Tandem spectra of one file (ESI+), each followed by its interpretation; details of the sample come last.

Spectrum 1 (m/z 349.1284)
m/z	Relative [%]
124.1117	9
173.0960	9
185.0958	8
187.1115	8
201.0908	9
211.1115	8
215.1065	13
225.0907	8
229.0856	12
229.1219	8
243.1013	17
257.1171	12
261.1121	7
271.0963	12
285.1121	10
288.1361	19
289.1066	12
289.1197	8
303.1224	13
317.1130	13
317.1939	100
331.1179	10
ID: C18H21O7+; most likely C18H20O7 as [M+H]+. No structure assigned. Observed at 4.3 min.

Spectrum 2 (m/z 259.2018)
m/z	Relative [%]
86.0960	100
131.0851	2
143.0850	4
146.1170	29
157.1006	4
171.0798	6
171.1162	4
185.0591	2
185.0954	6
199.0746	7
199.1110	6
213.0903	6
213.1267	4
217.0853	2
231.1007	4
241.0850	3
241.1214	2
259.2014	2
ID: Tentatively Leu-leu-ome, COC(=O)C(CC(C)C)NC(=O)C(N)CC(C)C or a related isomer (C13H26N2O3, [M+H]+). Class: Carboxylic acids and derivatives. Confidence 0.58. Observed at 4.4 min.
Annotated peaks: 86.0960 C5H12N+; 146.1170 C7H16NO2+; 259.2014 C13H27N2O3+ precursor

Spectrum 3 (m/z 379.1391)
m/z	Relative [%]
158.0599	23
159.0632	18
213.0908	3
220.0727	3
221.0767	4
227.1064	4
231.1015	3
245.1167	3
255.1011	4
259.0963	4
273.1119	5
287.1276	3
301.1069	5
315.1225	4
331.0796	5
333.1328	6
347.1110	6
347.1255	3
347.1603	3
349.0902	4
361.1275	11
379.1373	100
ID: The ion is C19H23O8+. A better scan would help confirm this. Confidence 0.98. Observed at 4.4 min.
Annotated peaks: 213.0908 C14H13O2+; 220.0727 C12H12O4+•; 227.1064 C15H15O2+; 231.1015 C14H15O3+; 245.1167 C15H17O3+; 255.1011 C16H15O3+; 259.0963 C15H15O4+; 273.1119 C16H17O4+; 287.1276 C17H19O4+; 301.1069 C17H17O5+; 315.1225 C18H19O5+; 333.1328 C18H21O6+; 347.1110 C18H19O7+; 349.0902 C17H17O8+; 361.1275 C19H21O7+; 379.1373 C19H23O8+ precursor

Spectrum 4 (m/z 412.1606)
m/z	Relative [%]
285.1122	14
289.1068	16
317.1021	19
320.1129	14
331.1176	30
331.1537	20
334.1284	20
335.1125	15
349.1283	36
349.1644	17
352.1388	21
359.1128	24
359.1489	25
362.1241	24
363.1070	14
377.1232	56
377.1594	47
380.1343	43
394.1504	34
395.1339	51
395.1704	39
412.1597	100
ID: Tentative composition C19H26NO9+. Confidence 0.76. Observed at 4.4 min.
Annotated peaks: 285.1122 C17H17O4+; 289.1068 C16H17O5+; 317.1021 C17H17O6+; 320.1129 C16H18NO6+; 331.1176 C18H19O6+; 334.1284 C17H20NO6+; 335.1125 C17H19O7+; 349.1283 C18H21O7+; 352.1388 C17H22NO7+; 359.1128 C19H19O7+; 363.1070 C18H19O8+; 377.1232 C19H21O8+; 380.1343 C18H22NO8+; 395.1339 C19H23O9+; 412.1597 C19H26NO9+ precursor

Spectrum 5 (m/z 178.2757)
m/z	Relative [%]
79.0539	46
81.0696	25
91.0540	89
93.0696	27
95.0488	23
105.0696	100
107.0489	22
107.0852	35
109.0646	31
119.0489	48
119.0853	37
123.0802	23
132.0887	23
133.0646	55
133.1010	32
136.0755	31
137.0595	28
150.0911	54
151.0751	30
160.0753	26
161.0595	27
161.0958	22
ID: No annotation. Observed at 4.3 min.

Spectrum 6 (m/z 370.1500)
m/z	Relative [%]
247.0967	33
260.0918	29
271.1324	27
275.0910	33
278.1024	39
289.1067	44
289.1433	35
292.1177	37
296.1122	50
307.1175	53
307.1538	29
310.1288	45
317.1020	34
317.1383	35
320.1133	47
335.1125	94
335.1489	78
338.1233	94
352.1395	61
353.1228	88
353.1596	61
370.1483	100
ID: The ion is C17H24NO8+. A better scan would help confirm this. Confidence 0.95. Observed at 4.5 min.
Annotated peaks: 247.0967 C14H15O4+; 260.0918 C14H14NO4+; 275.0910 C15H15O5+; 278.1024 C14H16NO5+; 289.1067 C16H17O5+; 292.1177 C15H18NO5+; 296.1122 C14H18NO6+; 307.1175 C16H19O6+; 310.1288 C15H20NO6+; 317.1020 C17H17O6+; 320.1133 C16H18NO6+; 335.1125 C17H19O7+; 338.1233 C16H20NO7+; 352.1395 C17H22NO7+; 353.1228 C17H21O8+; 370.1483 C17H24NO8+ precursor

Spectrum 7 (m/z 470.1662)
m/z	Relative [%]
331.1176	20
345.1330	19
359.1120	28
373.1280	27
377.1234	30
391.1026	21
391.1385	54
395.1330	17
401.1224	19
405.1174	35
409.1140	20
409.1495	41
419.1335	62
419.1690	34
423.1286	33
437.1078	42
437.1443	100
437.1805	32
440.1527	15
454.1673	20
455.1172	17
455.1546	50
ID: Tentative composition C21H28NO11+. A better scan would help confirm this. Confidence 0.87. Observed at 4.2 min.
Annotated peaks: 331.1176 C18H19O6+; 345.1330 C19H21O6+; 359.1120 C19H19O7+; 373.1280 C20H21O7+; 377.1234 C19H21O8+; 391.1026 C19H19O9+; 391.1385 C20H23O8+; 395.1330 C19H23O9+; 405.1174 C20H21O9+; 409.1495 C20H25O9+; 423.1286 C20H23O10+

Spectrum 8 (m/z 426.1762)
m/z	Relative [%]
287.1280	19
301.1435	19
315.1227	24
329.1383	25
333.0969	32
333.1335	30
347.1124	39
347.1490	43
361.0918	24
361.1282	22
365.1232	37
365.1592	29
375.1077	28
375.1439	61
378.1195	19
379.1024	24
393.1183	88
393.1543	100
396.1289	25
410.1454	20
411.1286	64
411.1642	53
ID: Tentative composition C20H28NO9+. Observed at 4.4 min.

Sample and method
Instrument: Orbitrap Fusion Lumos
Sample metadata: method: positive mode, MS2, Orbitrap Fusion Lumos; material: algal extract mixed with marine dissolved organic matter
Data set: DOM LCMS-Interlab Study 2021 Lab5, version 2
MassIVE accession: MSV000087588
